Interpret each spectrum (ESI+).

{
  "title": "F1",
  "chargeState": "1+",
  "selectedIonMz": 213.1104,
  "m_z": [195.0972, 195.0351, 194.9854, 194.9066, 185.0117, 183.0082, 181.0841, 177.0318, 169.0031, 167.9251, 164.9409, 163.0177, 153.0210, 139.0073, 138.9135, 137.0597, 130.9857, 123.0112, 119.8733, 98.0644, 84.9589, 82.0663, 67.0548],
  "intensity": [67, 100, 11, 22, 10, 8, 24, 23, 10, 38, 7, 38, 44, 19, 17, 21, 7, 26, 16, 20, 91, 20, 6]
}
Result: Losses from the precursor: CH4O to 181.0841. Retention 9.1 min.

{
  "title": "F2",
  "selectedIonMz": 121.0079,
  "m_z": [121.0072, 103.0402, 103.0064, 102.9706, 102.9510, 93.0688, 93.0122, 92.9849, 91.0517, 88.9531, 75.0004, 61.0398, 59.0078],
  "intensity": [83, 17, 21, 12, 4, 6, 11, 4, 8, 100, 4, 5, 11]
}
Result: Likely inorganic or metal-containing ion. Estimated probability 0.80. Retention 9.2 min.

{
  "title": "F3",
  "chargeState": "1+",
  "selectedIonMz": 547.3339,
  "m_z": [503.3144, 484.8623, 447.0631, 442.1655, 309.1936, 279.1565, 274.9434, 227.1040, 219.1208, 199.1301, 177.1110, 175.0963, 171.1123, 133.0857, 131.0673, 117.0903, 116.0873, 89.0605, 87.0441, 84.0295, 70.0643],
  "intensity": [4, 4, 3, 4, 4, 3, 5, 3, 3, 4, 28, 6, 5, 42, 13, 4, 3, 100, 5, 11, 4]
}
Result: Tentatively dodecaethylene glycol, OCCOCCOCCOCCOCCOCCOCCOCCOCCOCCOCCOCCO (C24H50O13, [M+H]+). Another ion of the same compound would help confirm this. Estimated probability 0.55. Retention 9.1 min.
Fragment ions: m/z 175.0963 C8H15O4+ | m/z 133.0857 C6H13O3+ | m/z 89.0605 C4H9O2+ | m/z 87.0441 C4H7O2+

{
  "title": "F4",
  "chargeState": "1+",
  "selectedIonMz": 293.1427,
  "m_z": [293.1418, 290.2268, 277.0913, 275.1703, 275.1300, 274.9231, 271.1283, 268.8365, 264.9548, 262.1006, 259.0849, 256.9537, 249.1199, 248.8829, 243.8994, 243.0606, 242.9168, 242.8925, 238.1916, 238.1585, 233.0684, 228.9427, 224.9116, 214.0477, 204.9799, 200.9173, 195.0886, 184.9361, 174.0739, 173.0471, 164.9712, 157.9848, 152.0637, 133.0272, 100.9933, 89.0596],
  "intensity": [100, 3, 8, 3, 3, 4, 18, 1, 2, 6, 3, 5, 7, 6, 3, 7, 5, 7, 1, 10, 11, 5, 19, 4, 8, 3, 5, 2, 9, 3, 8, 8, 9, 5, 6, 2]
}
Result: Losses from the precursor: CH5N to 262.1006. Retention 9.1 min.

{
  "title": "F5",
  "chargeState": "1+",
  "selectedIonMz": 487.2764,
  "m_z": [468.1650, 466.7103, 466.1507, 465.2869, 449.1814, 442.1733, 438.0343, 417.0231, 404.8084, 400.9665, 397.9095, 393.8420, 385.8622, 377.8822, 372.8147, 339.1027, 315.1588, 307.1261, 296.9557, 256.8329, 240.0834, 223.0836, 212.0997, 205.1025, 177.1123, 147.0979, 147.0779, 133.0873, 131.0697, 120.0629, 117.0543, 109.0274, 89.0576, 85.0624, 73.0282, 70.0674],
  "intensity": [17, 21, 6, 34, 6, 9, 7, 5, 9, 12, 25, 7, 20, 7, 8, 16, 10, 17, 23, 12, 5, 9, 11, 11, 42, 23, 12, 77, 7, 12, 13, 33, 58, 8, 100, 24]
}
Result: Composition C21H43O12+; not identified further. Retention 9.1 min.

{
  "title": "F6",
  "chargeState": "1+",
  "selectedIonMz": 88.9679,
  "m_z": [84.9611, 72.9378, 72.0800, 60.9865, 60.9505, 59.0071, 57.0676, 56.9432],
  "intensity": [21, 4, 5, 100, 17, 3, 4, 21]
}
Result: Likely inorganic or metal-containing ion. Estimated probability 0.80. Retention 8.9 min.

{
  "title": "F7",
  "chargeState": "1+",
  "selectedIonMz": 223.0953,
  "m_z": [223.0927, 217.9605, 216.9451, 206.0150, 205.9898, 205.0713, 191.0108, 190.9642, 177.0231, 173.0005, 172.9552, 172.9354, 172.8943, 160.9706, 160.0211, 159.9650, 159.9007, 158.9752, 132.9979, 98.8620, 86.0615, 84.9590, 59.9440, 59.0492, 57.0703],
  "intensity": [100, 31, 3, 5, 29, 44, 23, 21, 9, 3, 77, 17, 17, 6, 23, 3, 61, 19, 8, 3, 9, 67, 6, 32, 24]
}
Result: Unknown. Retention 9.0 min.

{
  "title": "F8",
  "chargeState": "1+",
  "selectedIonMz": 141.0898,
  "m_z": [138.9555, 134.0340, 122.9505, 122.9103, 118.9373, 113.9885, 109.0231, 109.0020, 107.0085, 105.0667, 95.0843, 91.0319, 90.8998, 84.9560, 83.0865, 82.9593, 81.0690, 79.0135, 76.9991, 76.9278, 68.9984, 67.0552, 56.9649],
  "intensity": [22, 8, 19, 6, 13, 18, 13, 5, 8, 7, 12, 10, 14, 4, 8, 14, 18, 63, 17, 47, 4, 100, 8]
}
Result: Losses from the precursor: CH2O2 to 95.0843, C2H4O2 to 81.0690. Retention 9.2 min.

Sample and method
Source: Mus musculus
Acquired on: 6545 Q-TOF LC/MS
Health: ARDS (acute respiratory distress syndrome)
Material: bronchoalveolar lavage fluid
Treatment: sham
Extract: chloroform-methanol-water (1:3:1)
Latitude and longitude as deposited: 40.00 N, 83.02 W
Data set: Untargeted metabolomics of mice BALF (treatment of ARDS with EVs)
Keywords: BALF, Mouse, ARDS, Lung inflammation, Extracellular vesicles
